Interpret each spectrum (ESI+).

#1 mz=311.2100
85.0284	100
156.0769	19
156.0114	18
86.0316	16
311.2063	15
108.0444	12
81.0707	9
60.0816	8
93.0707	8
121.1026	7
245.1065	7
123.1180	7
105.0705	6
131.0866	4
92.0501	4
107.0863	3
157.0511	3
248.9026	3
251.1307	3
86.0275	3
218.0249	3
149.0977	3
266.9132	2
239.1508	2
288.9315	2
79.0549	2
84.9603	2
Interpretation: Fragments with one fitting formula: 105.0705 C8H9+, 93.0707 C7H9+, 85.0284 C4H5O2+, 81.0707 C6H9+, 60.0816 C3H10N+. Formula: undetermined. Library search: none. Eluted at 176 s.

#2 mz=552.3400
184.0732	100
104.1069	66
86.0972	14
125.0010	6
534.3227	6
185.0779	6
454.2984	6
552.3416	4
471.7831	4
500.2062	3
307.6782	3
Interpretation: Fragments with one fitting formula: 104.1069 C5H14NO+, 86.0972 C5H12N+. Formula: undetermined. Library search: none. Eluted at 220 s.

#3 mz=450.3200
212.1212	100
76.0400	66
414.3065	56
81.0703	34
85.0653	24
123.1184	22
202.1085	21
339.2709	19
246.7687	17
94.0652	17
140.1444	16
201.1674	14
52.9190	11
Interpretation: Ion formula C26H44NO5+; adduct and structure open. This scan alone may not settle the call. Eluted at 223 s.

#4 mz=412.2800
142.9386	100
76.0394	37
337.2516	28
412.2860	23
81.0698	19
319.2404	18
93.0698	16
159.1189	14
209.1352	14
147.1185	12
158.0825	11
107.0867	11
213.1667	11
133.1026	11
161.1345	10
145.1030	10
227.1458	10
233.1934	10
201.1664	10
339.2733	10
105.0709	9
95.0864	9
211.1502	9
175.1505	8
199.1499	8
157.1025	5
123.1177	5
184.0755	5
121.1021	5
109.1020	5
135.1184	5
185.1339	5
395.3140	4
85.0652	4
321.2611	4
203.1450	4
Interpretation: Fragments with one fitting formula: 123.1177 C9H15+, 105.0709 C8H9+, 95.0864 C7H11+, 93.0698 C7H9+, 81.0698 C6H9+, 76.0394 C2H6NO2+. Formula: undetermined. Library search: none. Eluted at 224 s.

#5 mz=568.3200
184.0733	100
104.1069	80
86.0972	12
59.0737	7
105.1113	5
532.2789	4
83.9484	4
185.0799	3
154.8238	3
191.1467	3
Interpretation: Fragments with one fitting formula: 104.1069 C5H14NO+, 86.0972 C5H12N+. Formula: undetermined. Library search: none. Eluted at 241 s.

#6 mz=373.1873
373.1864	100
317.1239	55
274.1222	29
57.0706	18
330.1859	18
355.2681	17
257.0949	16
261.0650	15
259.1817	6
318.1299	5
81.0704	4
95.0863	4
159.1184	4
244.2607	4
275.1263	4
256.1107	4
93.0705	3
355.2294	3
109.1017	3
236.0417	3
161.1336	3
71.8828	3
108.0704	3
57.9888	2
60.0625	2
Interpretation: Likely formula C19H24N4O4 ([M+H]+, ion C19H25N4O4+). This scan alone may not settle the call. Eluted at 253 s.
Fragment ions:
- 373.1864 = precursor
- 317.1239 = C15H17N4O4+ loss of C4H8
- 274.1222 = C17H14N4+•
- 259.1817 = C16H23N2O+
- 257.0949 = C17H11N3+•
- 109.1017 = C8H13+
- 95.0863 = C7H11+
- 93.0705 = C7H9+
- 81.0704 = C6H9+
- 57.0706 = C4H9+

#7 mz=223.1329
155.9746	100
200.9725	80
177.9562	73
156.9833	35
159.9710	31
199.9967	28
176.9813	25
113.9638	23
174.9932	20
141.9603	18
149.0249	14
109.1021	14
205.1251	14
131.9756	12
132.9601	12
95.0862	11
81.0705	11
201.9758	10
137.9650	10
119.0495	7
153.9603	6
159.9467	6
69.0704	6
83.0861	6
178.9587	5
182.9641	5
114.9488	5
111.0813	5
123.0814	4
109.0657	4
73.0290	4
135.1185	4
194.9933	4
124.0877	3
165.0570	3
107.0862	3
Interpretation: Likely inorganic or metal-containing ion. Eluted at 283 s.

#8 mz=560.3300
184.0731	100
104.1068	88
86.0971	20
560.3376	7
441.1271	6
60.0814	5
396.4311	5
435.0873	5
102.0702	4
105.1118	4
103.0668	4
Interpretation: Fragments with one fitting formula: 104.1068 C5H14NO+, 86.0971 C5H12N+. Formula: undetermined. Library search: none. Eluted at 285 s.

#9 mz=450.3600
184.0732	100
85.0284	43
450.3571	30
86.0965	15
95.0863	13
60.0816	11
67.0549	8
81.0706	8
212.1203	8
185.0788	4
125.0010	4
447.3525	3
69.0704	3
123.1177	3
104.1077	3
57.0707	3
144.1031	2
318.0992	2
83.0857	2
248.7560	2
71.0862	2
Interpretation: Fragments with one fitting formula: 95.0863 C7H11+, 86.0965 C5H12N+, 85.0284 C4H5O2+, 81.0706 C6H9+, 67.0549 C5H7+, 60.0816 C3H10N+. Formula: undetermined. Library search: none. Eluted at 307 s.

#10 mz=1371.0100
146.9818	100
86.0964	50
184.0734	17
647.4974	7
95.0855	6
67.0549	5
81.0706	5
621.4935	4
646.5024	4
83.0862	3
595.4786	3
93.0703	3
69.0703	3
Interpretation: Fragments with one fitting formula: 95.0855 C7H11+, 86.0964 C5H12N+, 67.0549 C5H7+. Formula: undetermined. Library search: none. Eluted at 344 s.

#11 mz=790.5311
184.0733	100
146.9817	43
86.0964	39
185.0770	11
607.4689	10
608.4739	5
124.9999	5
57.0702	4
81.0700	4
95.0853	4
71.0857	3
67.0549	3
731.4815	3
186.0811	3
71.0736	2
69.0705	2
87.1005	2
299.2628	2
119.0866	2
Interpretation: Best ion formula, uncertain: C45H77NO8P+. Eluted at 352 s.
Fragment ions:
- 184.0733 = C5H15NO4P+
- 124.9999 = C2H6O4P+
- 86.0964 = C5H12N+
- 81.0700 = C6H9+
- 57.0702 = C4H9+

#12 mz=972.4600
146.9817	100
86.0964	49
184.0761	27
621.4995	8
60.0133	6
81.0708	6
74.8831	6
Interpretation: Fragments with one fitting formula: 86.0964 C5H12N+, 81.0708 C6H9+. Formula: undetermined. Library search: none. Eluted at 363 s.

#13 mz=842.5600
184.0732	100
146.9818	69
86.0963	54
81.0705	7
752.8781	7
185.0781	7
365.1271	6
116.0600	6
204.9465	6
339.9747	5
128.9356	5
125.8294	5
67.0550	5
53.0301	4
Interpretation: Best ion formula, uncertain: C47H82NNaO8P+. Eluted at 402 s.
Fragment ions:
- 146.9818 = C2H5NaO4P+
- 86.0963 = C5H12N+
- 81.0705 = C6H9+
- 67.0550 = C5H7+

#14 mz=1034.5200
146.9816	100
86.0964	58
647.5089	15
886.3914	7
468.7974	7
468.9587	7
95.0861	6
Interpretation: Fragments with one fitting formula: 95.0861 C7H11+, 86.0964 C5H12N+. Formula: undetermined. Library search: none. Eluted at 416 s.

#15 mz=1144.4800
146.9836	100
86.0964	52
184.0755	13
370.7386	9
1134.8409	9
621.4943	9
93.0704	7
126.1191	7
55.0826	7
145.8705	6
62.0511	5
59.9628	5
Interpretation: Fragments with one fitting formula: 93.0704 C7H9+, 86.0964 C5H12N+. Formula: undetermined. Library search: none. Eluted at 418 s.

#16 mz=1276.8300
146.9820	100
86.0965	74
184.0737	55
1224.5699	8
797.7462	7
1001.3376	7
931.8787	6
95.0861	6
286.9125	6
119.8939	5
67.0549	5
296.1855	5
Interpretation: Fragments with one fitting formula: 95.0861 C7H11+, 86.0965 C5H12N+. Formula: undetermined. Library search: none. Eluted at 423 s.

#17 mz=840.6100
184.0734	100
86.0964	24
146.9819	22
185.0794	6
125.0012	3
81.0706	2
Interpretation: Best ion formula, uncertain: C47H87NO9P+. Eluted at 426 s.
Fragment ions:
- 184.0734 = C5H15NO4P+
- 86.0964 = C5H12N+

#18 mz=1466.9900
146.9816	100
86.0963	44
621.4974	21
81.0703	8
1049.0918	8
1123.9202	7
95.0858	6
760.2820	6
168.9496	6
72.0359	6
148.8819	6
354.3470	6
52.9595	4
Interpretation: Fragments with one fitting formula: 95.0858 C7H11+, 86.0963 C5H12N+, 81.0703 C6H9+. Formula: undetermined. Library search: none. Eluted at 438 s.

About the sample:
Sample origin: Homo sapiens
Instrument: Q Exactive
Preparation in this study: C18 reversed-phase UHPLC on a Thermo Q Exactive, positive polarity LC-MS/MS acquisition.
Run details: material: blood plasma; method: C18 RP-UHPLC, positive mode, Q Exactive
Data set: ONR HumanStudy
Keywords: Sleep
